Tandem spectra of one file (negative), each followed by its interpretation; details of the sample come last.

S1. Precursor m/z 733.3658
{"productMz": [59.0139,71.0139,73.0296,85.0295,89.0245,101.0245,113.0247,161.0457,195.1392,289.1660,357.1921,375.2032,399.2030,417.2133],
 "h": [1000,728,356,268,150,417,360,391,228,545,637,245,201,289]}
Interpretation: Ion formula probably C35H57O16-. Collision energy 27.5.
Peak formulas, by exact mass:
m/z 417.2133 C20H33O9-
m/z 399.2030 C20H31O8-
m/z 375.2032 C18H31O8-
m/z 357.1921 C18H29O7-
m/z 289.1660 C14H25O6-
m/z 195.1392 C12H19O2-
m/z 161.0457 C6H9O5-
m/z 113.0247 C5H5O3-
m/z 101.0245 C4H5O3-
m/z 89.0245 C3H5O3-
m/z 85.0295 C4H5O2-
m/z 73.0296 C3H5O2-
m/z 71.0139 C3H3O2-
m/z 59.0139 C2H3O2-

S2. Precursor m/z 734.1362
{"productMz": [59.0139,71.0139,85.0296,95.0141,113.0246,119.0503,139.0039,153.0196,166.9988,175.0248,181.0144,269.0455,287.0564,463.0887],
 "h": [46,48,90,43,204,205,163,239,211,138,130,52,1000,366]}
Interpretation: Tentative formulas, best first: C35H28NO17-, score 0.58. Top candidate: [M-H]- of C35H29NO17. Under C35H28NO17-: peaks explained: 463.0887 C21H19O12-, 287.0564 C15H11O6-, 269.0455 C15H9O5-, 181.0144 C8H5O5-, 175.0248 C6H7O6-, 153.0196 C7H5O4-, 119.0503 C8H7O-, 113.0246 C5H5O3-, 95.0141 C5H3O2-, 85.0296 C4H5O2-, 71.0139 C3H3O2-, 59.0139 C2H3O2-. Collision energy 27.5.

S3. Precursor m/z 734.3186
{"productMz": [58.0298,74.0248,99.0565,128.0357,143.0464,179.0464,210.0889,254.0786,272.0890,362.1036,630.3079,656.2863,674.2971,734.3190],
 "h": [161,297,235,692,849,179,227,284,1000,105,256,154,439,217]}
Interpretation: Precursor loses C2H4O2 to 674.2971. Low-mass fragments fit 143.0464 C5H7N2O3-, 128.0357 C5H6NO3-, 99.0565 C4H7N2O-, 74.0248 C2H4NO2-, 58.0298 C2H4NO-. Often a marker: 74.0248 (glycinate); isomers are possible. Collision energy 27.5.

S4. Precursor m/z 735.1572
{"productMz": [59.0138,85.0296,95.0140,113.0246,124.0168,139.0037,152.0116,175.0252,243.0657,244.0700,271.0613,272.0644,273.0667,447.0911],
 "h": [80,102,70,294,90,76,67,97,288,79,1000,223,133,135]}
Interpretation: Ion formula probably C36H31O17-. Collision energy 27.5.
Peak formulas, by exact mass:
m/z 271.0613 C15H11O5-
m/z 243.0657 C14H11O4-
m/z 175.0252 C6H7O6-
m/z 113.0246 C5H5O3-
m/z 95.0140 C5H3O2-
m/z 85.0296 C4H5O2-
m/z 59.0138 C2H3O2-

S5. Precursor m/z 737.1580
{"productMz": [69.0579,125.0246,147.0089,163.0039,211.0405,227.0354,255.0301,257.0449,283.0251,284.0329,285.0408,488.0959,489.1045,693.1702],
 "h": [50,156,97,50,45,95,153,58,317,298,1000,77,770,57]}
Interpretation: Likely formula C32H34O20 ([M-H]-, ion C32H33O20-). Collision energy 27.5.
Peak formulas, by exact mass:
m/z 693.1702 C31H33O18-
m/z 489.1045 C23H21O12-
m/z 285.0408 C15H9O6-
m/z 284.0329 C15H8O6-•
m/z 227.0354 C13H7O4-
m/z 211.0405 C13H7O3-
m/z 125.0246 C6H5O3-

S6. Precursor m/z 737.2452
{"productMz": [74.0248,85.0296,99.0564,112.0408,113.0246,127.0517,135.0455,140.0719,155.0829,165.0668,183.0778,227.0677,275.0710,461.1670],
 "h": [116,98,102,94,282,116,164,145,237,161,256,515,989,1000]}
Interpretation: Low-mass fragments fit 155.0829 C7H11N2O2-, 140.0719 C7H10NO2-, 127.0517 C5H7N2O2-, 113.0246 C5H5O3-, 112.0408 C5H6NO2-, 99.0564 C4H7N2O-, 85.0296 C4H5O2-, 74.0248 C2H4NO2-. Often a marker: 113.0246 (hexuronic acid or hexose fragment); isomers are possible. Collision energy 27.5.

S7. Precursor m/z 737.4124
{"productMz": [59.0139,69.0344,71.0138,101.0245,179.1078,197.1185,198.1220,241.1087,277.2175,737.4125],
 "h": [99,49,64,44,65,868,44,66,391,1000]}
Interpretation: Likely formula C39H62O13 ([M-H]-, ion C39H61O13-). Collision energy 27.5.
Peak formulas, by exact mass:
m/z 737.4125 C39H61O13- (precursor)
m/z 277.2175 C18H29O2-
m/z 241.1087 C12H17O5-
m/z 197.1185 C11H17O3-
m/z 179.1078 C11H15O2-
m/z 101.0245 C4H5O3-
m/z 71.0138 C3H3O2-
m/z 69.0344 C4H5O-
m/z 59.0139 C2H3O2-

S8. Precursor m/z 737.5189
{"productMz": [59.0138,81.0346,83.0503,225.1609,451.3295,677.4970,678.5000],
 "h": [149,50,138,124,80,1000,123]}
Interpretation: Precursor loses C2H4O2 to 677.4970. Low-mass fragments fit 83.0503 C5H7O-, 59.0138 C2H3O2-. Collision energy 27.5.

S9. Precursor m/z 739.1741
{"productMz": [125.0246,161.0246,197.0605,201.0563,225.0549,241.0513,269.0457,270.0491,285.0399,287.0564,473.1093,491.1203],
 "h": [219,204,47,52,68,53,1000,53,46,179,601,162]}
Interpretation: Ion formula probably C32H35O20-. Collision energy 27.5.
Peak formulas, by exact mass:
m/z 491.1203 C23H23O12-
m/z 473.1093 C23H21O11-
m/z 287.0564 C15H11O6-
m/z 285.0399 C15H9O6-
m/z 269.0457 C15H9O5-
m/z 241.0513 C14H9O4-
m/z 201.0563 C12H9O3-
m/z 197.0605 C13H9O2-
m/z 161.0246 C9H5O3-
m/z 125.0246 C6H5O3-

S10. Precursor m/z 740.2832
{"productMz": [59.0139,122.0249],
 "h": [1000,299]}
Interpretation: Low-mass fragments fit 59.0139 C2H3O2-. Tentative formulas, best first: C40H42N3O11-, score 0.15. Collision energy 27.5.

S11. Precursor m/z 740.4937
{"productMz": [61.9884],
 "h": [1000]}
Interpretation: Tentative formulas, best first: C40H70NO11-, score 0.18. Collision energy 27.5.

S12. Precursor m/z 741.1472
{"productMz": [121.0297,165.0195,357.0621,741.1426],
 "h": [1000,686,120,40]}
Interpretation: [M-H]- of C38H30O16; best candidate, uncertain: O=C(O)c1ccc(C(=O)OCCOC(=O)c2ccc(C(=O)OCCOC(=O)c3ccc(C(=O)OCCOC(=O)c4ccc(C(=O)O)cc4)cc3)cc2)cc1. Collision energy 27.5.
Ranked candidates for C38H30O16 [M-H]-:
0.56 O=C(O)c1ccc(C(=O)OCCOC(=O)c2ccc(C(=O)OCCOC(=O)c3ccc(C(=O)OCCOC(=O)c4ccc(C(=O)O)cc4)cc3)cc2)cc1
0.03 O=C(O)c1cccc(C(=O)OCCOC(=O)c2cccc(C(=O)OCCOC(=O)c3cccc(C(=O)OCCOC(=O)c4cccc(C(=O)O)c4)c3)c2)c1 (in silico)
0.41 something else
Peak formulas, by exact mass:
m/z 741.1426 C38H29O16- (precursor)
m/z 357.0621 C18H13O8-
m/z 165.0195 C8H5O4-
m/z 121.0297 C7H5O2-

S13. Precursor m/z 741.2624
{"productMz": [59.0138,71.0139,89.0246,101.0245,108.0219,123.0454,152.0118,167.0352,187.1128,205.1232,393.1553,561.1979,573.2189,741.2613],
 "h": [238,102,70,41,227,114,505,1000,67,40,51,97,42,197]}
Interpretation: Likely formula C34H46O18 ([M-H]-, ion C34H45O18-). Collision energy 27.5.
Peak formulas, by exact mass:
m/z 741.2613 C34H45O18- (precursor)
m/z 573.2189 C26H37O14-
m/z 561.1979 C28H33O12-
m/z 393.1553 C20H25O8-
m/z 205.1232 C13H17O2-
m/z 187.1128 C13H15O-
m/z 167.0352 C8H7O4-
m/z 152.0118 C7H4O4-•
m/z 123.0454 C7H7O2-
m/z 108.0219 C6H4O2-•
m/z 101.0245 C4H5O3-
m/z 89.0246 C3H5O3-
m/z 71.0139 C3H3O2-
m/z 59.0138 C2H3O2-

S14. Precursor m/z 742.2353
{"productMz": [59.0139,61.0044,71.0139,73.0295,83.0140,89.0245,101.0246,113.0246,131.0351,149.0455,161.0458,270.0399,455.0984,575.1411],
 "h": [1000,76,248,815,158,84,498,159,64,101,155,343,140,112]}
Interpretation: Ion formula probably C36H40NO16-. Collision energy 27.5.
Peak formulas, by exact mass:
m/z 575.1411 C27H27O14-
m/z 455.0984 C23H19O10-
m/z 161.0458 C6H9O5-
m/z 149.0455 C5H9O5-
m/z 131.0351 C5H7O4-
m/z 113.0246 C5H5O3-
m/z 101.0246 C4H5O3-
m/z 89.0245 C3H5O3-
m/z 83.0140 C4H3O2-
m/z 73.0295 C3H5O2-
m/z 71.0139 C3H3O2-
m/z 59.0139 C2H3O2-

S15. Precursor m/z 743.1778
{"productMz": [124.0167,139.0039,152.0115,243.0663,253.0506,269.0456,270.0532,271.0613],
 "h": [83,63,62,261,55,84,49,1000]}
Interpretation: Tentative formulas, best first: C42H31O13-, score 0.67. Top candidate: [M-H]- of C42H32O13. Under C42H31O13-: peaks explained: 271.0613 C15H11O5-, 269.0456 C15H9O5-, 253.0506 C15H9O4-, 243.0663 C14H11O4-. Collision energy 27.5.

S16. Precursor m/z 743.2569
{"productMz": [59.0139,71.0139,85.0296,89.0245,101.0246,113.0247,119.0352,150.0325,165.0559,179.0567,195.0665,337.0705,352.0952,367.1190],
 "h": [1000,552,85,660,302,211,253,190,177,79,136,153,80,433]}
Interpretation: Tentative formulas, best first: C37H43O16-, score 0.65; C38H39N4O12-, score 0.13. Top candidate: [M-H]- of C37H44O16. Under C37H43O16-: main product ions: 367.1190 C21H19O6-, 195.0665 C10H11O4-, 179.0567 C6H11O6-, 165.0559 C9H9O3-, 119.0352 C4H7O4-, 113.0247 C5H5O3-, 101.0246 C4H5O3-, 89.0245 C3H5O3-, 85.0296 C4H5O2-, 71.0139 C3H3O2-, 59.0139 C2H3O2-. Collision energy 27.5.

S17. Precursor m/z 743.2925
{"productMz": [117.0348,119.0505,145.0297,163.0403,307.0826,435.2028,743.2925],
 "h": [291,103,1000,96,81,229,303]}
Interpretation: Likely formula C38H48O15 ([M-H]-, ion C38H47O15-). Class: Prenol lipids. Collision energy 27.5.
Peak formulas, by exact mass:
m/z 743.2925 C38H47O15- (precursor)
m/z 435.2028 C23H31O8-
m/z 307.0826 C15H15O7-
m/z 163.0403 C9H7O3-
m/z 145.0297 C9H5O2-
m/z 119.0505 C8H7O-
m/z 117.0348 C8H5O-

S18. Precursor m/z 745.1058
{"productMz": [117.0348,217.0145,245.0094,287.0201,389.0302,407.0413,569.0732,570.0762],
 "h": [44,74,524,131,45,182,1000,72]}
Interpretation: Likely formula C36H26O18 ([M-H]-, ion C36H25O18-). Collision energy 27.5.
Peak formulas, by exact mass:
m/z 569.0732 C30H17O12-
m/z 407.0413 C21H11O9-
m/z 117.0348 C8H5O-

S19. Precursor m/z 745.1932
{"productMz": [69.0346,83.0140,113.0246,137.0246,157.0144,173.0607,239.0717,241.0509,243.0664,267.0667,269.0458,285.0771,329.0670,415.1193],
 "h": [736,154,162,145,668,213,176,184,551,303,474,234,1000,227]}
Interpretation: Tentative formulas, best first: C42H33O13-, score 0.70. Top candidate: [M-H]- of C42H34O13. Under C42H33O13-: main product ions: 415.1193 C25H19O6-, 329.0670 C17H13O7-, 285.0771 C16H13O5-, 269.0458 C15H9O5-, 267.0667 C16H11O4-, 243.0664 C14H11O4-, 241.0509 C14H9O4-, 239.0717 C15H11O3-, 173.0607 C11H9O2-, 157.0144 C6H5O5-, 137.0246 C7H5O3-, 113.0246 C5H5O3-, 83.0140 C4H3O2-, 69.0346 C4H5O-. Collision energy 27.5.

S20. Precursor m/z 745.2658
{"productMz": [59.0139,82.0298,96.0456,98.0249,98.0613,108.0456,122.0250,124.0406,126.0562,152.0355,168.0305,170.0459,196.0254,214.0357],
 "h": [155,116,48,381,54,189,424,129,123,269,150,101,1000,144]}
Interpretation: Low-mass fragments fit 126.0562 C6H8NO2-, 124.0406 C6H6NO2-, 108.0456 C6H6NO-, 98.0613 C5H8NO-, 98.0249 C4H4NO2-, 82.0298 C4H4NO-, 59.0139 C2H3O2-. Tentative formulas, best first: C32H45N2O18-, score 0.19. Collision energy 27.5.

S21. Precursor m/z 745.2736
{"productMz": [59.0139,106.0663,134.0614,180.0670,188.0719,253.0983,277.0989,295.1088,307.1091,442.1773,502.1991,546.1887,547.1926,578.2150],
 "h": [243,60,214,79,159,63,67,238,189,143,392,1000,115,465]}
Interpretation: Low-mass fragments fit 106.0663 C7H8N-, 59.0139 C2H3O2-. Tentative formulas, best first: C38H41N4O12-, score 0.08. Collision energy 27.5.

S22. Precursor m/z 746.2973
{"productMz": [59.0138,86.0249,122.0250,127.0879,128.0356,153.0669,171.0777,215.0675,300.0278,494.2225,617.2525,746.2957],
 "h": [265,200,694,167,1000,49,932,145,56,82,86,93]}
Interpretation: Low-mass fragments fit 171.0777 C7H11N2O3-, 128.0356 C5H6NO3-, 127.0879 C6H11N2O-, 86.0249 C3H4NO2-, 59.0138 C2H3O2-. Collision energy 27.5.

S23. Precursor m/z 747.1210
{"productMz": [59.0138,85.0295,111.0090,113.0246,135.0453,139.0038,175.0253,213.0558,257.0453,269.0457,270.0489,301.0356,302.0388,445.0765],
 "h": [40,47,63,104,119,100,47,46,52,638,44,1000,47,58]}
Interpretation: Ion formula probably C36H27O18-. Collision energy 27.5.
Peak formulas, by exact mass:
m/z 301.0356 C15H9O7-
m/z 269.0457 C15H9O5-
m/z 257.0453 C14H9O5-
m/z 213.0558 C13H9O3-
m/z 175.0253 C6H7O6-
m/z 135.0453 C8H7O2-
m/z 113.0246 C5H5O3-
m/z 111.0090 C5H3O3-
m/z 85.0295 C4H5O2-
m/z 59.0138 C2H3O2-

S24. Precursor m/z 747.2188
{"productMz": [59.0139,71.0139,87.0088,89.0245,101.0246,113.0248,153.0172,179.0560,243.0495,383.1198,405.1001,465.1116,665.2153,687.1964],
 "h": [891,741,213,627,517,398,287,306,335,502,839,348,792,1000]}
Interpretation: Low-mass fragments fit 113.0248 C5H5O3-, 101.0246 C4H5O3-, 89.0245 C3H5O3-, 87.0088 C3H3O3-, 71.0139 C3H3O2-, 59.0139 C2H3O2-. Often a marker: 113.0248 (hexuronic acid or hexose fragment), 89.0245 (lactate); isomers are possible. Collision energy 27.5.

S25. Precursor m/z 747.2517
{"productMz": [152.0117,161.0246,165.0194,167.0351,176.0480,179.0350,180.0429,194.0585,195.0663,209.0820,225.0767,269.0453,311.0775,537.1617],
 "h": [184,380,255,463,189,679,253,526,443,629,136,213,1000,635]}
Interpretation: Ion formula probably C36H43O17-. Collision energy 27.5.
Peak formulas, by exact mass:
m/z 537.1617 C25H29O13-
m/z 311.0775 C14H15O8-
m/z 269.0453 C15H9O5-
m/z 225.0767 C11H13O5-
m/z 209.0820 C11H13O4-
m/z 195.0663 C10H11O4-
m/z 194.0585 C10H10O4-•
m/z 180.0429 C9H8O4-•
m/z 179.0350 C9H7O4-
m/z 176.0480 C10H8O3-•
m/z 167.0351 C8H7O4-
m/z 165.0194 C8H5O4-
m/z 161.0246 C9H5O3-
m/z 152.0117 C7H4O4-•

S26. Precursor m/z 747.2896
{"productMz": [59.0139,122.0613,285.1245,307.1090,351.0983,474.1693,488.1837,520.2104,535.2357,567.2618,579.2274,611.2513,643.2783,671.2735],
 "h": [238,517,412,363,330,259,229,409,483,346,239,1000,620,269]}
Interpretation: Low-mass fragments fit 122.0613 C7H8NO-, 59.0139 C2H3O2-. Collision energy 27.5.

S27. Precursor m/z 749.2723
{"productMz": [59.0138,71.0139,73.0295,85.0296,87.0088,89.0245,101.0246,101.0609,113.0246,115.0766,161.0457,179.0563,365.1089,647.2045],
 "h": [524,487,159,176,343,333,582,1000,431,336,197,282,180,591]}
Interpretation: Ion formula probably C29H49O22-. Collision energy 27.5.
Ranked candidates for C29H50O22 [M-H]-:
0.05 CC1OC(O)C(O)C(O)C1OC1CCC(OC2OCC(OC3OC(CO)C(OC4OC(CO)C(O)C(O)C4O)C(O)C3O)C(O)C2O)C(O)C1O
0.04 CC1OC(OC2C(OC3C(O)C(C)OC(O)C3O)OCC(OC3OC(CO)C(O)C(O)C3OC3OC(C)C(O)C(O)C3O)C2O)C(O)C(O)C1O
0.03 OCC1OC(OC2C(O)C(CO)OC(OC3C(O)C(CO)OC(OC4C(O)C(CO)OC(OCCCC5CO5)C4O)C3O)C2O)C(O)C(O)C1O
0.88 something else
Peak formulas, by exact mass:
m/z 647.2045 C24H39O20-
m/z 365.1089 C14H21O11-
m/z 179.0563 C6H11O6-
m/z 161.0457 C6H9O5-
m/z 115.0766 C6H11O2-
m/z 113.0246 C5H5O3-
m/z 101.0609 C5H9O2-
m/z 101.0246 C4H5O3-
m/z 89.0245 C3H5O3-
m/z 87.0088 C3H3O3-
m/z 85.0296 C4H5O2-
m/z 73.0295 C3H5O2-
m/z 71.0139 C3H3O2-
m/z 59.0138 C2H3O2-

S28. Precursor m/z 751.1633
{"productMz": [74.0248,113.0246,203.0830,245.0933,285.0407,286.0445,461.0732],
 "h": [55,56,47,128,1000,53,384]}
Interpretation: Low-mass fragments fit 113.0246 C5H5O3-, 74.0248 C2H4NO2-. Tentative formulas, best first: C35H31N2O17-, score 0.14. Collision energy 27.5.

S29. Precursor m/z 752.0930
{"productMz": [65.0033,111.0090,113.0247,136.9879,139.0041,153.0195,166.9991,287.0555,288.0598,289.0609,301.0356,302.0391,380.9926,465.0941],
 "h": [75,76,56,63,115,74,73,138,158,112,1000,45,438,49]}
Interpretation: Low-mass fragments fit 113.0247 C5H5O3-, 111.0090 C5H3O3-. Collision energy 27.5.

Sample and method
Source given for the study: Scutellaria barbata
Instrument: Q Exactive
Dataset: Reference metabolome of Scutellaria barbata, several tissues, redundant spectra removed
